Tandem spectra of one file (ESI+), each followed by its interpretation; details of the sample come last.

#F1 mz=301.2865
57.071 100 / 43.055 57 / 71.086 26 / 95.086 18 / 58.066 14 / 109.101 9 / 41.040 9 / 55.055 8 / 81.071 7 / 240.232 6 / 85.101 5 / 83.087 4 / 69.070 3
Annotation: Assigned ions: 57.071 C4H9+, 43.055 C3H7+. [M+H]+ of C17H36N2O2; a weak lead is lauramidopropyl dimethylamine oxide, CCCCCCCCCCCC(=O)NCCC[N+](C)(C)[O-] or something close to it. Confidence 0.51. Retention time: 287 s.
Candidates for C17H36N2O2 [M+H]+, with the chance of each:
- lauramidopropyl dimethylamine oxide, CCCCCCCCCCCC(=O)NCCC[N+](C)(C)[O-] 0.30
- 1-(dodecanoylamino)-N,N-dimethylpropan-1-amine oxide, CCCCCCCCCCCC(=O)NC(CC)[N+](C)(C)[O-] 0.06
- not listed 0.64

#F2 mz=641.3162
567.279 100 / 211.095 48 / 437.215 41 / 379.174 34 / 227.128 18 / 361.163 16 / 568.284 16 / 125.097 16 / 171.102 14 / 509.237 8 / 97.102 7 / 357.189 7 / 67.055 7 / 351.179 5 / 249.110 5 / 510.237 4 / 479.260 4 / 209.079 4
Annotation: Peaks explained: 361.163 C18H26NaO6+, 227.128 C12H19O4+, 211.095 C9H16NaO4+, 125.097 C8H13O+. Likely formula C30H50O13 ([M+Na]+, ion C30H50NaO13+). Confidence 0.78. Retention time: 306 s.

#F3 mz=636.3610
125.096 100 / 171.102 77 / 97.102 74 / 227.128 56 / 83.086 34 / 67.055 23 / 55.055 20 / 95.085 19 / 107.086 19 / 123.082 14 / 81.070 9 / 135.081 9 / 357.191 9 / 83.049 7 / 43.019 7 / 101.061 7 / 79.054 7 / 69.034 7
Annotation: Likely formula C30H50O13 ([M+NH4]+, ion C30H54NO13+). Another ion of the same compound would help confirm this. Confidence 0.73. Retention time: 307 s.

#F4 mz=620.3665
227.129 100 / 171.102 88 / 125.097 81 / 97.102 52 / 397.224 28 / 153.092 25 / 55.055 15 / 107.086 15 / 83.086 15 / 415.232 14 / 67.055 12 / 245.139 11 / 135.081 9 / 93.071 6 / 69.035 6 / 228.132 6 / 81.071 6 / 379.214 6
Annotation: Fragment formulas: 397.224 C21H33O7+, 227.129 C12H19O4+, 171.102 C9H15O3+, 153.092 C9H13O2+, 125.097 C8H13O+, 97.102 C7H13+. Tentative composition C30H54NO12+. Retention time: 319 s.

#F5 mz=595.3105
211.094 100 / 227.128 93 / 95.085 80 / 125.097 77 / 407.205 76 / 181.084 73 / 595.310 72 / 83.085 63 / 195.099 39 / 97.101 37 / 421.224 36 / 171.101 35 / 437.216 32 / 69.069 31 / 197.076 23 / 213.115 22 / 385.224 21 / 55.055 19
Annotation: Low-mass fragments fit 97.101 C7H13+, 95.085 C7H11+, 83.085 C6H11+, 69.069 C5H9+, 55.055 C4H7+. Retention time: 331 s.

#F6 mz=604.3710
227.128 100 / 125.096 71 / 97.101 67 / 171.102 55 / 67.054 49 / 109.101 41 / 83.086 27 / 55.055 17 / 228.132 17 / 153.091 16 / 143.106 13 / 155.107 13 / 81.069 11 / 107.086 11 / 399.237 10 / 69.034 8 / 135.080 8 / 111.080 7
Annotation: Fragments: 227.128 C12H19O4+, 125.096 C8H13O+. Tentative composition C30H54NO11+. Retention time: 344 s.

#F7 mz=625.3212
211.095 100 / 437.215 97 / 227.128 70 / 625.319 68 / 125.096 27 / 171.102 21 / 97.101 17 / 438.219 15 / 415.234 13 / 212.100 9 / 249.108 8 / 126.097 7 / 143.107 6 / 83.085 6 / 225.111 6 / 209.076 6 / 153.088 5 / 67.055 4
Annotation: Fragment formulas: 437.215 C21H34NaO8+, 227.128 C12H19O4+, 211.095 C9H16NaO4+, 171.102 C9H15O3+, 125.096 C8H13O+, 97.101 C7H13+. Tentative composition C30H50NaO12+. Retention time: 344 s.

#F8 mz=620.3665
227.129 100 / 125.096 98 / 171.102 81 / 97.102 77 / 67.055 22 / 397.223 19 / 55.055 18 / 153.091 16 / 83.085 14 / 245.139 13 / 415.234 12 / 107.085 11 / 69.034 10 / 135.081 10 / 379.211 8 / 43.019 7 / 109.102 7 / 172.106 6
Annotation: Tentative composition C30H54NO12+. Retention time: 350 s.

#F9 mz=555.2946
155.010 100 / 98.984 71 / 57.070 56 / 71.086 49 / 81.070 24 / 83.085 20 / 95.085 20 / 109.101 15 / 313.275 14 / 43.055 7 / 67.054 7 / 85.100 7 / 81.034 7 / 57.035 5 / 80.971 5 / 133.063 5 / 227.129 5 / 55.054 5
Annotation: Likely the lipid LPI 16:0 (C25H49O12P, [M+H-H2O]+). This scan alone may not settle the call. Confidence 0.70. Retention time: 383 s.

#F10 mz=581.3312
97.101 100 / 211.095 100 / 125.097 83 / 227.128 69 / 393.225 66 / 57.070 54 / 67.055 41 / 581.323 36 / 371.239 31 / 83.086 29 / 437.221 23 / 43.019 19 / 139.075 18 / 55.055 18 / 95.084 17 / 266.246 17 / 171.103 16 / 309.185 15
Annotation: Low-mass fragments fit 125.097 C8H13O+, 97.101 C7H13+, 83.086 C6H11+, 57.070 C4H9+, 55.055 C4H7+. Retention time: 390 s.

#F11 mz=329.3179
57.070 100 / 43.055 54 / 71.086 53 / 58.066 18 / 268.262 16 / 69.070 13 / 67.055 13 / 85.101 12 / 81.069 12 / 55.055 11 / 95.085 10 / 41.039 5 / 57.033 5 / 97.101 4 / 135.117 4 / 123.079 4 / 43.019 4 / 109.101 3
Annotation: Main product ions: 57.070 C4H9+, 43.055 C3H7+. Likely formula C19H40N2O2 ([M+H]+, ion C19H41N2O2+). Likely class: Fatty Acyls. Confidence 0.78. Retention time: 395 s.
Candidates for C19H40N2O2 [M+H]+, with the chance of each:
- N,N-dimethyl-3-(tetradecanoylamino)propan-1-amine oxide, CCCCCCCCCCCCCC(=O)NCCC[N+](C)(C)[O-] 0.30
- not listed 0.70

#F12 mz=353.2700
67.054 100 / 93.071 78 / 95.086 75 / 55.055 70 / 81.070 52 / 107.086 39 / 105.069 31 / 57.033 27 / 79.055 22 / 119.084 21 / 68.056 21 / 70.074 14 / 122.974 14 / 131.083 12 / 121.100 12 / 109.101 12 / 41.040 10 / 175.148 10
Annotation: Main product ions: 95.086 C7H11+, 67.054 C5H7+, 55.055 C4H7+. Likely the lipid MG 18:3 (C21H36O4, [M+H]+). Confidence 0.75. Retention time: 401 s.

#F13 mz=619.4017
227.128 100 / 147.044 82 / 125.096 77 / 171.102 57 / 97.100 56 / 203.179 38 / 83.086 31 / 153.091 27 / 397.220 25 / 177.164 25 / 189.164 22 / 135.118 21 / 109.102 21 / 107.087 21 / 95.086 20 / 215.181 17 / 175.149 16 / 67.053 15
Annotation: Tentative composition C39H55O6+. This spectrum alone may not be enough to confirm it. Confidence 0.56. Retention time: 417 s.
Candidates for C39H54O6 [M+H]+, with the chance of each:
- 3beta-O-cis-caffeoylbetulinic acid, C=C(C)C1CCC2(C(=O)O)CCC3(C)C(CCC4C5(C)CCC(OC(=O)C=Cc6ccc(O)c(O)c6)C(C)(C)C5CCC43C)C12 0.17
- not listed 0.83

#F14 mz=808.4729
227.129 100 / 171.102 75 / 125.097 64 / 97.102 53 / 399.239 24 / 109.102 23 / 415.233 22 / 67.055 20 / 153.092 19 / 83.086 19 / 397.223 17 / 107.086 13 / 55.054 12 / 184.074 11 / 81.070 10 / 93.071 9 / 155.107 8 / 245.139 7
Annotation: Main product ions: 227.129 C12H19O4+, 171.102 C9H15O3+, 125.097 C8H13O+, 97.102 C7H13+. Tentative composition C39H70NO16+. Confidence 0.69. Retention time: 435 s.

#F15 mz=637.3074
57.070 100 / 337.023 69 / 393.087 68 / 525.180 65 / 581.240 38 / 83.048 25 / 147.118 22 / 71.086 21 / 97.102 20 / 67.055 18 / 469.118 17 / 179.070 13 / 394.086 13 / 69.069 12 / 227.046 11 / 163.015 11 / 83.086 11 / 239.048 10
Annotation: Neutral losses: C4H8 to 581.240. Assigned ions: 337.023 C11H15O8P2+, 57.070 C4H9+. [M+H]+ of C33H50O8P2; best candidate, uncertain: CC(C)(C)c1ccc(OP2(=O)OCC3(CO2)COP(=O)(Oc2ccc(C(C)(C)C)cc2C(C)(C)C)OC3)c(C(C)(C)C)c1. Confidence 0.57. Retention time: 456 s.
Candidates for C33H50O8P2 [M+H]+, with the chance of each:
- CC(C)(C)c1ccc(OP2(=O)OCC3(CO2)COP(=O)(Oc2ccc(C(C)(C)C)cc2C(C)(C)C)OC3)c(C(C)(C)C)c1 0.57
- not listed 0.43

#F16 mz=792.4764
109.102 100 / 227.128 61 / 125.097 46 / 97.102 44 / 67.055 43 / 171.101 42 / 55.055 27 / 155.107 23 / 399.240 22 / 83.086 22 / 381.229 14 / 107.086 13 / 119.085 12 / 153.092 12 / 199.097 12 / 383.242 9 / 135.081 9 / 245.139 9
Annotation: Low-mass fragments fit 153.092 C9H13O2+, 125.097 C8H13O+, 109.102 C8H13+, 107.086 C8H11+, 97.102 C7H13+, 83.086 C6H11+, 67.055 C5H7+, 55.055 C4H7+. Retention time: 458 s.

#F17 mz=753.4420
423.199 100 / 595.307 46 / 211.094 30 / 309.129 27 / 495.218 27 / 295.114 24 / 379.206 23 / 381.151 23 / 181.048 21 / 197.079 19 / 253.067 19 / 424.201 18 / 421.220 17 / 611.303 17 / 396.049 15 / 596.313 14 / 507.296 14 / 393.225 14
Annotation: Unassigned. Retention time: 464 s.

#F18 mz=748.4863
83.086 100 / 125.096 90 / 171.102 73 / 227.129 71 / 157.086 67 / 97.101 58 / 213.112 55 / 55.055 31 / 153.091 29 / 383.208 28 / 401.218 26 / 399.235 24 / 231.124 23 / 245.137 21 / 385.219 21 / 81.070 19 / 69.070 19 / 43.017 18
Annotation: Low-mass fragments fit 125.096 C8H13O+, 97.101 C7H13+, 83.086 C6H11+, 81.070 C6H9+, 69.070 C5H9+, 43.017 C2H3O+. Retention time: 466 s.

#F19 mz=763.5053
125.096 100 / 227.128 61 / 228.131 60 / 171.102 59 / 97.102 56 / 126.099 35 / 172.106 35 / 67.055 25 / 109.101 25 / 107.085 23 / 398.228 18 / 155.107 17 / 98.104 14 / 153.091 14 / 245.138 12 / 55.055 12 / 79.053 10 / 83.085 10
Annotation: Tentative composition C39H72NO13+. What was isolated is the M+1 isotope of that ion. Confidence 0.71. Retention time: 471 s.

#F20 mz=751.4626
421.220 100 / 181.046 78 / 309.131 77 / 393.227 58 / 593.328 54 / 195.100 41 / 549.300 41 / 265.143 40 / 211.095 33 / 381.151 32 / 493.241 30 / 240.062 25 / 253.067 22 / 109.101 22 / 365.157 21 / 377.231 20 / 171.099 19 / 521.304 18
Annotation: Tentative composition C39H68NaO12+. Another ion of the same compound would help confirm this. Confidence 0.65. Retention time: 490 s.

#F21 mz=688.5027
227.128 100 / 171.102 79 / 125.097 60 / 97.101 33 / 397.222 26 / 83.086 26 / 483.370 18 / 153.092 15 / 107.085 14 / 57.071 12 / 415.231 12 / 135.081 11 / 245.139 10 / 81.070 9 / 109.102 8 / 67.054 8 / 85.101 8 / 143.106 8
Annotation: Fragment formulas: 483.370 C28H51O6+, 227.128 C12H19O4+, 171.102 C9H15O3+, 125.097 C8H13O+, 97.101 C7H13+, 83.086 C6H11+. Tentative composition C37H70NO10+. Retention time: 497 s.

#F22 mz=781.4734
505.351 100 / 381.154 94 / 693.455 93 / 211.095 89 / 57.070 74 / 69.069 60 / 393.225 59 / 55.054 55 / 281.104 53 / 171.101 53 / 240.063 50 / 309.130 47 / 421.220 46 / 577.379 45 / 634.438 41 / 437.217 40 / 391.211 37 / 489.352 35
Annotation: Low-mass fragments fit 69.069 C5H9+, 57.070 C4H9+, 55.054 C4H7+. Retention time: 500 s.

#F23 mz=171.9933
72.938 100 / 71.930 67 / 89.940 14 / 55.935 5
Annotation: Reads as inorganic or metal-containing ion. Confidence 0.80. Retention time: 587 s.

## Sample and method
Run type: pooled QC
Method: positive ESI, C18, iterative data-dependent MS/MS, collision energy 40 eV
Title: Apple Fruit Methanolic Extraction of Metabolites - Data Dependent LC-MSMS
Repository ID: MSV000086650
